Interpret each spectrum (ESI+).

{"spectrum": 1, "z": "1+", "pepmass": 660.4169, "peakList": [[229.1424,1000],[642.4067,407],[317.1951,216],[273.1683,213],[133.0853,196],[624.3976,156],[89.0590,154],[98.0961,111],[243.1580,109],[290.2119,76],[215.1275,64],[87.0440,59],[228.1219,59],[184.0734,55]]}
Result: C30H62NO14+; most likely C30H58O14 as [M+NH4]+. No structure assigned. This scan alone may not settle the call. Confidence 0.90. Retention time: 396 s.
Ranked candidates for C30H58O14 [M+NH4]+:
  O=C(CCCCCCCCC(=O)OCCOCCOCCOCCOCCO)OCCOCCOCCOCCOCCO (in silico) 10%
  O=C(O)CCCCCCCCC(=O)OCCOCCOCCOCCOCCOCCOCCOCCOCCOCCO (in silico) 4%
  none of these 86%

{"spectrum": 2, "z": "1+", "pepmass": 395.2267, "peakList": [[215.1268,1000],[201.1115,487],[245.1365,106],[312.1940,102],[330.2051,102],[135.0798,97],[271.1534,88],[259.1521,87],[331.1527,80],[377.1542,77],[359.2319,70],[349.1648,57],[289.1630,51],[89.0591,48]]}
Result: Best ion formula, uncertain: C18H35O9+. Another ion of the same compound would help confirm this. Confidence 0.81. Retention time: 303 s.

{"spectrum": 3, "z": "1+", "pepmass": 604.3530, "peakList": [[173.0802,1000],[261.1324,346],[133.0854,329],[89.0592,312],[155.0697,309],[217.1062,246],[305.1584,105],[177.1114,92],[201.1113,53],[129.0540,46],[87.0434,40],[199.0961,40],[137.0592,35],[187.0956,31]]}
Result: Fragment formulas: 261.1324 C12H21O6+, 173.0802 C8H13O4+, 133.0854 C6H13O3+. [M+NH4]+ of C26H50O14; a weak lead is O=C(O)CCCCC(=O)OCCOCCOCCOCCOCCOCCOCCOCCOCCOCCO or something close to it. Confidence 0.51. Retention time: 290 s.
Ranked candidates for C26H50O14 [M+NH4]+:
  O=C(O)CCCCC(=O)OCCOCCOCCOCCOCCOCCOCCOCCOCCOCCO 43%
  none of these 57%

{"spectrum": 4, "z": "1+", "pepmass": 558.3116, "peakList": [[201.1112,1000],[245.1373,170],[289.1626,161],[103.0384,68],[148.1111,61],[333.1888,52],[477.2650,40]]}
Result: Fragments: 333.1888 C16H29O7+, 289.1626 C14H25O6+, 245.1373 C12H21O5+, 201.1112 C10H17O4+, 103.0384 C4H7O3+. C24H48NO13+; most likely C24H44O13 as [M+NH4]+. No structure assigned. Confidence 0.89. Retention time: 330 s.
Ranked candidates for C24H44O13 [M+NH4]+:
  O=C(O)CCCCCCC(=O)OCCOCCOCCOCCOCCOCCOCCOCC(=O)O (in silico) 14%
  none of these 86%

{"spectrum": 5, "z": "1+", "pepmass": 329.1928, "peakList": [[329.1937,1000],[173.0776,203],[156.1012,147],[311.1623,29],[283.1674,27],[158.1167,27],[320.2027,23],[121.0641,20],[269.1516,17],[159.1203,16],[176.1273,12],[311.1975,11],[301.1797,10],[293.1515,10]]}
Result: Best ion formula, uncertain: C15H30NaO6+. This scan alone may not settle the call. Retention time: 403 s.

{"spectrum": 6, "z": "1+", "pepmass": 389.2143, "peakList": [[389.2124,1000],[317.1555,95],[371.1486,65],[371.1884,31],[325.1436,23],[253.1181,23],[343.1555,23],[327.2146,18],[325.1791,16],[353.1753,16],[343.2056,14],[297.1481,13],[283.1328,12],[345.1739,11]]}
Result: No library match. No confident formula. Retention time: 288 s.

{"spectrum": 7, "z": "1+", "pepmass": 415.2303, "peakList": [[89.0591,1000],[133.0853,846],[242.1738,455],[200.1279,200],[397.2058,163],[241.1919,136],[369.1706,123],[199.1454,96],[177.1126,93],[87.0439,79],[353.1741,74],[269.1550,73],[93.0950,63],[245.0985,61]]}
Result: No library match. No confident formula. Low-mass fragments fit 133.0853 C6H13O3+, 89.0591 C4H9O2+, 87.0439 C4H7O2+. Retention time: 346 s.

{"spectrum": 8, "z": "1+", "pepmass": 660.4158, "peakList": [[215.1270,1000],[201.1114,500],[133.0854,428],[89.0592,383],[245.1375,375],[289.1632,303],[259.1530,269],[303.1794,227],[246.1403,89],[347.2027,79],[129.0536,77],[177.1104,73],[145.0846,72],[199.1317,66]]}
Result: C30H62NO14+; most likely C30H58O14 as [M+NH4]+. No structure assigned. This scan alone may not settle the call. Confidence 0.87. Retention time: 340 s.

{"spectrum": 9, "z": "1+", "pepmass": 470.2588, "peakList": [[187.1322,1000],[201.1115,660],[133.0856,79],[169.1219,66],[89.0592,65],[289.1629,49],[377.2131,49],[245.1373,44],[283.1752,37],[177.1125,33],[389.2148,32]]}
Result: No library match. No confident formula. Low-mass fragments fit 169.1219 C10H17O2+, 133.0856 C6H13O3+, 89.0592 C4H9O2+. Retention time: 317 s.

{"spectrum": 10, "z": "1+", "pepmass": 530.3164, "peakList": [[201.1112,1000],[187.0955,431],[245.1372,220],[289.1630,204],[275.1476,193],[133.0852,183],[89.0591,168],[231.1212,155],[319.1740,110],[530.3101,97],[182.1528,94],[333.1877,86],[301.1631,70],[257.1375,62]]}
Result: C23H48NO12+; most likely C23H44O12 as [M+NH4]+. No structure assigned. Confidence 0.88. Retention time: 300 s.

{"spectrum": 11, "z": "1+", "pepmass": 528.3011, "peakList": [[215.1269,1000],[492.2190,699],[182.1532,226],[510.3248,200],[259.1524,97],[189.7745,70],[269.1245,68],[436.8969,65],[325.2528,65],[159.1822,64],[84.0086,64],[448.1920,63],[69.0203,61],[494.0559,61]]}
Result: Best ion formula, uncertain: C23H46NO12+. Another ion of the same compound would help confirm this. Confidence 0.90. Retention time: 354 s.

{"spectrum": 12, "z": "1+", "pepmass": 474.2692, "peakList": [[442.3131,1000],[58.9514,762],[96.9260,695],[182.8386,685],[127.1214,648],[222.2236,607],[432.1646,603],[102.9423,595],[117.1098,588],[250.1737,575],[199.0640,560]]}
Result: Best ion formula, uncertain: C23H40NO9+. Another ion of the same compound would help confirm this. Retention time: 420 s.

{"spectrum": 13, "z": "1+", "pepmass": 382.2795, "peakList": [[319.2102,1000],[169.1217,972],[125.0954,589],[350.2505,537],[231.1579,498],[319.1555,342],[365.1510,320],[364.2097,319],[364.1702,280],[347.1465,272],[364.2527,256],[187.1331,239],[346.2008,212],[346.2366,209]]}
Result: Best ion formula, uncertain: C18H40NO7+. The call may need more than this one scan. Retention time: 315 s.

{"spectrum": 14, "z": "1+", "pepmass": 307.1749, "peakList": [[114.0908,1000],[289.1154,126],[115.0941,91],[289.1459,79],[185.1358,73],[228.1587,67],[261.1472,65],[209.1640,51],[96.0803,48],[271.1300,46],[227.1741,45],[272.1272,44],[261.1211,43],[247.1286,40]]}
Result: Best ion formula, uncertain: C14H27O7+. Another ion of the same compound would help confirm this. Retention time: 280 s.

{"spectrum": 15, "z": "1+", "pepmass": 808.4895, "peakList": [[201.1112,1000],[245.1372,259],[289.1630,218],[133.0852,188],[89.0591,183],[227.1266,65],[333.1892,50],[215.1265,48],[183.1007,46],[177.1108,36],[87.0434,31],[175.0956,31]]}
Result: Fragments: 289.1630 C14H25O6+, 245.1372 C12H21O5+, 201.1112 C10H17O4+, 133.0852 C6H13O3+. C36H74NO18+; most likely C36H70O18 as [M+NH4]+. No structure assigned. Confidence 0.89. Retention time: 358 s.
Ranked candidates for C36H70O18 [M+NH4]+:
  O=C(O)CCCCCCC(=O)OCCOCCOCCOCCOCCOCCOCCOCCOCCOCCOCCOCCOCCOCCO (in silico) 15%
  O=C(CCCCCCC(=O)OCCOCCOCCOCCOCCOCCOCCO)OCCOCCOCCOCCOCCOCCOCCO (in silico) 5%
  none of these 80%

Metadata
Source given for the study: environmental samples
Instrument: LTQ Orbitrap Elite
Study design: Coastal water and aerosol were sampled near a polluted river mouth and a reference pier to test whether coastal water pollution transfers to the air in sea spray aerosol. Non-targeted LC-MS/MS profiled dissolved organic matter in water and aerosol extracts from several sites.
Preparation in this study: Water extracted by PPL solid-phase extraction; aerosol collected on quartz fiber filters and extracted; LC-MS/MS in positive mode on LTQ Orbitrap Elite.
Latitude and longitude as deposited: 32.63 N, 117.14 W
Setting: surf zone
Method: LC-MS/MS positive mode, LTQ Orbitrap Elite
Extract: PPL solid-phase extraction
Material: seawater or river water
Study: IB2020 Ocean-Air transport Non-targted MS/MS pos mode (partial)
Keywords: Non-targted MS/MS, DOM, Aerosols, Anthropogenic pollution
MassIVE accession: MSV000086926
